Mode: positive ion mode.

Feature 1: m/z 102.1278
strong (>30%): 46.0652 [C2H8N+ (C4H8 lost)] 58.0653 [C3H8N+ (C3H8 lost)] 74.0965 [C4H12N+ (C2H4 lost)] 102.1278 [C6H16N+ precursor]
medium (5-30%): 41.0391 [C3H5+ (C3H11N lost)] 44.0498 [C2H6N+ (C4H10 lost)] 57.0695 [C4H9+ (C2H7N lost)] 72.0807 [C4H10N+ (C2H6 lost)]
weak (<5%): 46.0290 56.0504 71.9299
[M+H]+ of C6H15N, probably Triethylamine, CCN(CC)CC. Likely class: Organonitrogen compounds.
Structure candidates for C6H15N [M+H]+, most likely first: 80% Triethylamine, CCN(CC)CC; 20% none of these

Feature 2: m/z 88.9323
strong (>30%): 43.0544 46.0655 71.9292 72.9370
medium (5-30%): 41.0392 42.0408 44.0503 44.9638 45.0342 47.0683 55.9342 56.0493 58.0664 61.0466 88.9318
Probably not a sample metabolite as such: iron adduct ion, FeHO2+.

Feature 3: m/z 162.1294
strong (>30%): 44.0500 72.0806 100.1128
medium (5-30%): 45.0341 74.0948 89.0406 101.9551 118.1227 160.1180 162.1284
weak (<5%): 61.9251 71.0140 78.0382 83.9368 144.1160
By mass alone: 72.0806 C4H10N+, 44.0500 C2H6N+.

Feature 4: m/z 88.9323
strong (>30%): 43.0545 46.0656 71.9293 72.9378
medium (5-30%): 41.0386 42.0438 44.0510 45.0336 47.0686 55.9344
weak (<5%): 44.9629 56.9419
Probably not a sample metabolite as such: iron adduct ion, FeHO2+.

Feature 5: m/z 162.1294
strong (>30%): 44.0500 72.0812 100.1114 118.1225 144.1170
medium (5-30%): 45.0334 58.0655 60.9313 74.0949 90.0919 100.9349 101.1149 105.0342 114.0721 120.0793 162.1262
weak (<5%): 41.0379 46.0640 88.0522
By mass alone: 100.1114 C6H14N+, 58.0655 C3H8N+, 44.0500 C2H6N+.

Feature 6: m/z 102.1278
strong (>30%): 46.0657 [C2H8N+ (C4H8 lost)] 58.0652 [C3H8N+ (C3H8 lost)] 74.0966 [C4H12N+ (C2H4 lost)] 102.1274 [C6H16N+ precursor]
medium (5-30%): 44.0499 [C2H6N+ (C4H10 lost)] 46.0290 72.0809 [C4H10N+ (C2H6 lost)] 87.0692
weak (<5%): 41.0388 45.0541 57.0700 [C4H9+ (C2H7N lost)] 59.0732 72.9367 73.9377
[M+H]+ of C6H15N, probably Triethylamine, CCN(CC)CC. Likely class: Organonitrogen compounds.
Structure candidates for C6H15N [M+H]+, most likely first: 80% Triethylamine, CCN(CC)CC; 20% none of these

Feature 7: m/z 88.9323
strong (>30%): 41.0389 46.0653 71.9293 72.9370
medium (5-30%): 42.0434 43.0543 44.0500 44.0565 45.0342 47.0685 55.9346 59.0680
Probably not a sample metabolite as such: iron adduct ion, FeHO2+.

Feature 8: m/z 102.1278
strong (>30%): 46.0653 [C2H8N+ (C4H8 lost)] 58.0652 [C3H8N+ (C3H8 lost)] 74.0969 [C4H12N+ (C2H4 lost)] 102.1275 [C6H16N+ precursor]
medium (5-30%): 44.0506 46.0292 57.0696 [C4H9+ (C2H7N lost)] 72.0812 [C4H10N+ (C2H6 lost)]
weak (<5%): 41.0383 [C3H5+ (C3H11N lost)] 43.0549 87.0659
[M+H]+ of C6H15N, probably Triethylamine, CCN(CC)CC.
Structure candidates for C6H15N [M+H]+, most likely first: 80% Triethylamine, CCN(CC)CC; 20% none of these

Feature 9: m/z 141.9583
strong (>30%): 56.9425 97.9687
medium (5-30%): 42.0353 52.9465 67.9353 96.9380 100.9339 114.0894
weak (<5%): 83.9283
Likely inorganic or metal-containing ion.

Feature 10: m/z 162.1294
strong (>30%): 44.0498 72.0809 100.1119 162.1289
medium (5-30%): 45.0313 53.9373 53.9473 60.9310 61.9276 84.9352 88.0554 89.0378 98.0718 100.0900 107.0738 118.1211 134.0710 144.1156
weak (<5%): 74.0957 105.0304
By mass alone: 100.1119 C6H14N+, 72.0809 C4H10N+, 44.0498 C2H6N+.

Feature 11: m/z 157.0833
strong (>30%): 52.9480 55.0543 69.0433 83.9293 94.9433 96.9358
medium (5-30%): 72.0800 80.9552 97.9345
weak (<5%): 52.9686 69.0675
Likely inorganic or metal-containing ion.

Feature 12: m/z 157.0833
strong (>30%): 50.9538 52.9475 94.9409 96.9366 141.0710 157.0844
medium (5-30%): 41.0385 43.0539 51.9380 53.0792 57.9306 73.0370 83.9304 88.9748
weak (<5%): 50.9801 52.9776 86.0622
Likely inorganic or metal-containing ion.

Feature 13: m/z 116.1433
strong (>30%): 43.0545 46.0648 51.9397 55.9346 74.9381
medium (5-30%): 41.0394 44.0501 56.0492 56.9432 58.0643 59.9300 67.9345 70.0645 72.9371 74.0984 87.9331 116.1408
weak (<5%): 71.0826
C7H18N+; most likely C7H17N as [M+H]+. No structure assigned. Much of the strong signal is not assigned to this ion.

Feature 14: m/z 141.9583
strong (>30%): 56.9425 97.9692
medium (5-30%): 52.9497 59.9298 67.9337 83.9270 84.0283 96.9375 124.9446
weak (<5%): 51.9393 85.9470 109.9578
Likely inorganic or metal-containing ion.

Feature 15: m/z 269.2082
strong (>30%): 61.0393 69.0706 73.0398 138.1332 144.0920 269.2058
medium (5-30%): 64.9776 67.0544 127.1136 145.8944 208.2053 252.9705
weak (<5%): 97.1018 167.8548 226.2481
By mass alone: 69.0706 C5H9+, 67.0544 C5H7+.

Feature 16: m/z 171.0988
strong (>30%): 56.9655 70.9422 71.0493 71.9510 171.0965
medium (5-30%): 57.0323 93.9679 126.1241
By mass alone: 57.0323 C3H5O+.

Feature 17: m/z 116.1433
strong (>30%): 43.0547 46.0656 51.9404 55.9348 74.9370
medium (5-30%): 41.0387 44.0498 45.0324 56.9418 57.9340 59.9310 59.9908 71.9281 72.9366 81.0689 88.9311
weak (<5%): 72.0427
C7H18N+; most likely C7H17N as [M+H]+. No structure assigned. Much of the strong signal is not assigned to this ion.

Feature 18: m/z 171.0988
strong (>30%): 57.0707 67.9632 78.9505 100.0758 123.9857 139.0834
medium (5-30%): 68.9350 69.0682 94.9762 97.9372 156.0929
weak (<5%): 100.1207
By mass alone: 100.0758 C5H10NO+, 57.0707 C4H9+.

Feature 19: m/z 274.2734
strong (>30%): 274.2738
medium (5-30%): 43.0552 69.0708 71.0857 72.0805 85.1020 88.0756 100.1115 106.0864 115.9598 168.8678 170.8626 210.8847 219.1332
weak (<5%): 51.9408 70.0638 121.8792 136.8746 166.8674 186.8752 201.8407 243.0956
The ion is C16H36NO2+.

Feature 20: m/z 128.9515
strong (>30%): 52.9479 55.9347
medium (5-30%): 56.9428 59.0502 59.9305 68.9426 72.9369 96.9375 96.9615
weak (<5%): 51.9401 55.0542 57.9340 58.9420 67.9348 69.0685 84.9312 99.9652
Likely inorganic or metal-containing ion.

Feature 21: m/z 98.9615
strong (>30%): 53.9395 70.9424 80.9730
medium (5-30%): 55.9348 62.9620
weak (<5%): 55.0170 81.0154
Likely inorganic or metal-containing ion.

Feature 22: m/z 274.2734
strong (>30%): 274.2719 [C16H36NO2+ precursor]
medium (5-30%): 42.0337 [C2H4N+] 43.0535 [C3H7+] 69.0693 [C5H9+] 71.0869 102.0917 [C5H12NO+] 106.0860 [C4H12NO2+] 165.8704 256.2651
weak (<5%): 45.0336 [C2H5O+] 46.0642 [C2H8N+] 57.0704 [C4H9+] 58.0650 [C3H8N+] 70.0632 88.0751 [C4H10NO+] 96.9318 102.1112 166.8655 170.1055 172.8655 198.9931 271.0132
[M+H]+ of C16H35NO2; a weak lead is Lauryldiethanolamine, CCCCCCCCCCCCN(CCO)CCO or something close to it.
Structure candidates, most likely first: 39% Lauryldiethanolamine, CCCCCCCCCCCCN(CCO)CCO as [M+H]+; 6% Palmitic acid, CCCCCCCCCCCCCCCC(=O)O as [M+NH4]+; 55% none of these

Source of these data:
Species: Homo sapiens
Acquired on: 6545 Q-TOF LC/MS
Study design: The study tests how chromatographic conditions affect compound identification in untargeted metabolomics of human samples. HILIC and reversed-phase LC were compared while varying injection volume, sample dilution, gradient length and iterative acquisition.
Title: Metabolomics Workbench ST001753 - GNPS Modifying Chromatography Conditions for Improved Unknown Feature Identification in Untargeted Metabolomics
